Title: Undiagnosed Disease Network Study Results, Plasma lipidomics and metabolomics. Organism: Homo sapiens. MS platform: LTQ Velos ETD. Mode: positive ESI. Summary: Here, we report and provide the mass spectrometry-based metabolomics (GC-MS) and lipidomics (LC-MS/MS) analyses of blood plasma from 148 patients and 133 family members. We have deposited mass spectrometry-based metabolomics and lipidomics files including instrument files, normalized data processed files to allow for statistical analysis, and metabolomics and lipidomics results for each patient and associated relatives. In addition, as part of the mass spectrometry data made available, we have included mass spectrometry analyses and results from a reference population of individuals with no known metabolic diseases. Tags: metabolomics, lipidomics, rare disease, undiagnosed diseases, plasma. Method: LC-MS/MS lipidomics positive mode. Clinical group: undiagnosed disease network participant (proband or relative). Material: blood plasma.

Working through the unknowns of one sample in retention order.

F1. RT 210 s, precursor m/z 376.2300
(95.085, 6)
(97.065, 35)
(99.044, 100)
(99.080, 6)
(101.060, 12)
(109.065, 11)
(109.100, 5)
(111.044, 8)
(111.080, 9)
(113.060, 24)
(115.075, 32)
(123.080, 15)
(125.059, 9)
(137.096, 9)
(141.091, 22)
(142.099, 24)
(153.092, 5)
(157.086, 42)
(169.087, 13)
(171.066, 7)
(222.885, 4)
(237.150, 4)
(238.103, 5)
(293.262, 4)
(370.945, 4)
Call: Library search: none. Formula candidates: C16H35NNaO7+ (score 0.82, explains 91%). Top candidate: [M+Na]+ of C16H35NO7. Fragments with one fitting formula: 157.086 C8H13O3+, 141.091 C8H13O2+, 115.075 C6H11O2+, 113.060 C6H9O2+, 99.044 C5H7O2+.

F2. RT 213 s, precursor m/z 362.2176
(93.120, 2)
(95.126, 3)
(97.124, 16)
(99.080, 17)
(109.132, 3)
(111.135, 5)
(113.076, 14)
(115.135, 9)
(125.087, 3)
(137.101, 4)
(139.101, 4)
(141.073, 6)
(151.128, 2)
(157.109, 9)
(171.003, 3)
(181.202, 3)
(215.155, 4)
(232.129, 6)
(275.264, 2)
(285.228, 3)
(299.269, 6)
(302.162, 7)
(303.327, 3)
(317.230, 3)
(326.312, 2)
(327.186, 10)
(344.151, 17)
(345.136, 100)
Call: Ion formula probably C17H32NO7+. A better scan would help confirm this. Some main peaks are unassigned, so the spectrum may be mixed.

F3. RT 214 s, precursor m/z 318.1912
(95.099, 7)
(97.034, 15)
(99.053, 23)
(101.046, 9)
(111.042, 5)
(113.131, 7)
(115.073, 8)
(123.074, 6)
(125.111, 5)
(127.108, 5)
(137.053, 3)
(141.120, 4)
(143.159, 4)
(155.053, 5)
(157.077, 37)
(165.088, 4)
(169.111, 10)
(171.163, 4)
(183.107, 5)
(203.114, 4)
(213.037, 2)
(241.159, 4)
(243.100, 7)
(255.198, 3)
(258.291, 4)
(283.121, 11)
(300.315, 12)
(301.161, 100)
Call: Ion formula probably C15H28NO6+. A better scan would help confirm this.

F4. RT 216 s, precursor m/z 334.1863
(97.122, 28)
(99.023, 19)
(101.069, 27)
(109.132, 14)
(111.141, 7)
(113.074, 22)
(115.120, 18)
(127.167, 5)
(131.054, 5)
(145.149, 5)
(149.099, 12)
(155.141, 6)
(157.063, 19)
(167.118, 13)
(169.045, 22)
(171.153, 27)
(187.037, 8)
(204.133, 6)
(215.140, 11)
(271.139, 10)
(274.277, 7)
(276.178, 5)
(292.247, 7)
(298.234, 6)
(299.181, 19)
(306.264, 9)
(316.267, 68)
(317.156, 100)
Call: Ion formula probably C15H28NO7+. A better scan would help confirm this.

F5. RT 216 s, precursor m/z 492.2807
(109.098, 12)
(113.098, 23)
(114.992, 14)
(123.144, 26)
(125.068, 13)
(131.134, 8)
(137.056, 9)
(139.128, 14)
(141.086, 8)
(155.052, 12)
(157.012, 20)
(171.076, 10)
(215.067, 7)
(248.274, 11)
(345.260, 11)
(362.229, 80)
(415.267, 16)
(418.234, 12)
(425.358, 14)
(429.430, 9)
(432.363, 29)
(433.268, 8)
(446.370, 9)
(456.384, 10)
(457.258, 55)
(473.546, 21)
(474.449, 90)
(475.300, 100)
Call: Ion formula probably C23H42NO10+. A better scan would help confirm this.

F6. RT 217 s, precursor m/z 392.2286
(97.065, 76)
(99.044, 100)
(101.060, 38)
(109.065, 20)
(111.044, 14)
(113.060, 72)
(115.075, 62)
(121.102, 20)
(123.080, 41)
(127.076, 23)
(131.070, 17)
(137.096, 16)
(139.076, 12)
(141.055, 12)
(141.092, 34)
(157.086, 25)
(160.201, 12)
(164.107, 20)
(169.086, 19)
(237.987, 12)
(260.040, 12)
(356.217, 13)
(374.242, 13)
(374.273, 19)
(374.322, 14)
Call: Ion formula probably C18H34NO8+.

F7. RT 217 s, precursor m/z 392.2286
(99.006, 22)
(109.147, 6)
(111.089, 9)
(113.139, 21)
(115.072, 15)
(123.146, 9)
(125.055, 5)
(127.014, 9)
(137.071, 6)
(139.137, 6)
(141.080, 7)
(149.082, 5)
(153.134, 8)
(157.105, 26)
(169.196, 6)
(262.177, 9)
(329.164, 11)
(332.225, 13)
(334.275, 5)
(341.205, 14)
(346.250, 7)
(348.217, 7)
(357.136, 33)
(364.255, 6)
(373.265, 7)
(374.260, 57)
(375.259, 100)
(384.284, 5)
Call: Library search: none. No formula scored well. Fragments with one fitting formula: 149.082 C7H9N4+, 137.071 C7H9N2O+.

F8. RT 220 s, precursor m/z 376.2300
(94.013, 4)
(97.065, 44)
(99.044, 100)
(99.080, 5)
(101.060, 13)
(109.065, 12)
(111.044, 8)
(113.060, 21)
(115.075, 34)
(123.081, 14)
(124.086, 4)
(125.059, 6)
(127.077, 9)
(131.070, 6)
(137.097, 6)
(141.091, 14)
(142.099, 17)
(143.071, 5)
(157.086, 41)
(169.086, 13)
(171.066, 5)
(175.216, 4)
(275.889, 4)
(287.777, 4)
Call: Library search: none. Formula candidates: C16H35NNaO7+ (score 0.80, explains 87%). Top candidate: [M+Na]+ of C16H35NO7. Under C16H35NNaO7+: assigned ions: 157.086 C8H13O3+, 99.044 C5H7O2+, 97.065 C6H9O+.

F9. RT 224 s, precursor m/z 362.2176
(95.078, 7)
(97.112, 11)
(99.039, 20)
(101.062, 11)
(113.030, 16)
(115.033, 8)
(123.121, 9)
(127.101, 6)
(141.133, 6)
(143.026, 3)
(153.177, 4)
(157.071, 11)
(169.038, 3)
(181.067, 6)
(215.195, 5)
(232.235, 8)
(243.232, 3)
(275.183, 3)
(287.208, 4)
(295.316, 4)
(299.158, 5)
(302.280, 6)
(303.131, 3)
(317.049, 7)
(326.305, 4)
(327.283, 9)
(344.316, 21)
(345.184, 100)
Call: Ion formula probably C17H32NO7+. A better scan would help confirm this. Some main peaks are unassigned, so the spectrum may be mixed.

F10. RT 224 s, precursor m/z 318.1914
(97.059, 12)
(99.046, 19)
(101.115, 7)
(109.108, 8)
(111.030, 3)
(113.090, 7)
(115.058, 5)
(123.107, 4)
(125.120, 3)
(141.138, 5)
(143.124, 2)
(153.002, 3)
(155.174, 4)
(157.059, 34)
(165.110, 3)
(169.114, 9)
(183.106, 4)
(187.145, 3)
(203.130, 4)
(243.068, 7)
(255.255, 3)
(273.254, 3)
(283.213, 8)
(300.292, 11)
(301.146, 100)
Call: Ion formula C15H28NO6+; adduct and structure open. A better scan would help confirm this. Some main peaks are unassigned, so the spectrum may be mixed.

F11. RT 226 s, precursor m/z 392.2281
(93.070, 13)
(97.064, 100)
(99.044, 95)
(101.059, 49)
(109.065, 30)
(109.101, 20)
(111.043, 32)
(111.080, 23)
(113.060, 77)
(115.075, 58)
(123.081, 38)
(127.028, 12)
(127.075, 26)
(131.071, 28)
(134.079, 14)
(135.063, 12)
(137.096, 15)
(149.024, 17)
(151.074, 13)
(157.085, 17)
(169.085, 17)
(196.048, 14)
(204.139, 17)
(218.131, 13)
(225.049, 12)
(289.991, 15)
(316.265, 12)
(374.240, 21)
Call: Peaks explained: 99.044 C5H7O2+, 97.064 C6H9O+. Ion formula probably C18H34NO8+.

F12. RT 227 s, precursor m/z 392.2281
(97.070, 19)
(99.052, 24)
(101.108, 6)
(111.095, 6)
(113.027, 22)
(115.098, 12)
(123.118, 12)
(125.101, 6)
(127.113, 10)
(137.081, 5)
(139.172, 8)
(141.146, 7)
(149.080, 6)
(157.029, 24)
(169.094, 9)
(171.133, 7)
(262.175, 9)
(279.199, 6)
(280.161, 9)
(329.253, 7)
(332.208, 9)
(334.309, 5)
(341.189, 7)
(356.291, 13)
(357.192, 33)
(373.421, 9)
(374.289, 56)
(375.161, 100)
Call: Ion formula probably C18H34NO8+. A better scan would help confirm this.

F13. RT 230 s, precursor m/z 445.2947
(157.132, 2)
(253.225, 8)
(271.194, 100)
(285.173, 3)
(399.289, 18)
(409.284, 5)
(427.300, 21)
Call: Ion formula C27H41O5+; adduct and structure open. A better scan would help confirm this. Some main peaks are unassigned, so the spectrum may be mixed.

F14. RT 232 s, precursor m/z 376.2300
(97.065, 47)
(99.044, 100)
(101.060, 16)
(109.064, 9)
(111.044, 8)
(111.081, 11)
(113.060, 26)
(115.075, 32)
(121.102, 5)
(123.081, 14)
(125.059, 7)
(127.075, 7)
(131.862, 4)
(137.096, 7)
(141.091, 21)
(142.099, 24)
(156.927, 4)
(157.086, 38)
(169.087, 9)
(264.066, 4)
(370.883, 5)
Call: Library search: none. Formula candidates: C16H35NNaO7+ (score 0.76, explains 92%). Top candidate: [M+Na]+ of C16H35NO7. Under C16H35NNaO7+: peaks explained: 157.086 C8H13O3+, 99.044 C5H7O2+, 97.065 C6H9O+.

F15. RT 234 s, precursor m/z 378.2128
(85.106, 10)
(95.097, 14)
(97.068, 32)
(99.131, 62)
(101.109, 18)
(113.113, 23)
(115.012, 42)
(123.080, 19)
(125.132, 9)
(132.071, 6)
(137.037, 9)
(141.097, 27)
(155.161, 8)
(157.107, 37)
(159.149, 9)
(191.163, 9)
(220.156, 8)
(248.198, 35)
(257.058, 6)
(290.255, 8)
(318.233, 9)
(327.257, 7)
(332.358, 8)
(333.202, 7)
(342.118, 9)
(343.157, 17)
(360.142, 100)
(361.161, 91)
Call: Ion formula probably C17H32NO8+. A better scan would help confirm this. Some main peaks are unassigned, so the spectrum may be mixed.

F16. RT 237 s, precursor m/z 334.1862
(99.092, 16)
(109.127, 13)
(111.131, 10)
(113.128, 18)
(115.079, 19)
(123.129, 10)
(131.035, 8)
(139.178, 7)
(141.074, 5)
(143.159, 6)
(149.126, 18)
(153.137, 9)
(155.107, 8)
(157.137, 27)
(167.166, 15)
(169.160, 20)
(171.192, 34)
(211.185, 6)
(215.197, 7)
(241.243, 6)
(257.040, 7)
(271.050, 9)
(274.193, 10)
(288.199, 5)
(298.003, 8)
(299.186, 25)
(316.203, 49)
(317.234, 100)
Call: Ion formula probably C15H28NO7+. A better scan would help confirm this. Some main peaks are unassigned, so the spectrum may be mixed.

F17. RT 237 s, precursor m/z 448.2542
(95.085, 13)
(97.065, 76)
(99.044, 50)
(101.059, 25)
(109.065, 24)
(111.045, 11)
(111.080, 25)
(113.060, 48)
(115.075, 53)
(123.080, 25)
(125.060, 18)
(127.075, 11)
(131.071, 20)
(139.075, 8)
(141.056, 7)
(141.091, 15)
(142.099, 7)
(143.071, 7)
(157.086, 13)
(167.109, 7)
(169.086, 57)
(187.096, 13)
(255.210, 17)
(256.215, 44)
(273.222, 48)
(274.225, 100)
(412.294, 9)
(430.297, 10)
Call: Assigned ions: 273.222 C19H29O+, 169.086 C9H13O3+, 115.075 C6H11O2+, 113.060 C6H9O2+, 99.044 C5H7O2+, 97.065 C6H9O+. Ion formula probably C21H38NO9+.

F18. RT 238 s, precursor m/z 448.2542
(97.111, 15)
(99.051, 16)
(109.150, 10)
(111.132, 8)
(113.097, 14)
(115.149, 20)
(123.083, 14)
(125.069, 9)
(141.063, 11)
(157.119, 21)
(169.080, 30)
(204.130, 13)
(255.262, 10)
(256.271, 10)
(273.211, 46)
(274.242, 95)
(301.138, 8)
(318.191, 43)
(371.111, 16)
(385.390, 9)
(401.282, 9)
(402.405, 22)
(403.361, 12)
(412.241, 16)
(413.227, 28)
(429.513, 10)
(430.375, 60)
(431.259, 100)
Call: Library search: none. No formula scored well. Fragments with one fitting formula: 115.149 C8H19+, 113.097 C7H13O+.

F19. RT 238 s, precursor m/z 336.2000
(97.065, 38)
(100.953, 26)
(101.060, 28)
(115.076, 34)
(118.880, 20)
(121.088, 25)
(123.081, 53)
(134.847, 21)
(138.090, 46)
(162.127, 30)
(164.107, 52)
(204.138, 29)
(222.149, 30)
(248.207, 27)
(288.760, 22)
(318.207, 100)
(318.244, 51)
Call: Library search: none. No formula scored well. Fragments with one fitting formula: 164.107 C10H14NO+, 162.127 C11H16N+, 123.081 C8H11O+, 115.076 C6H11O2+, 97.065 C6H9O+.
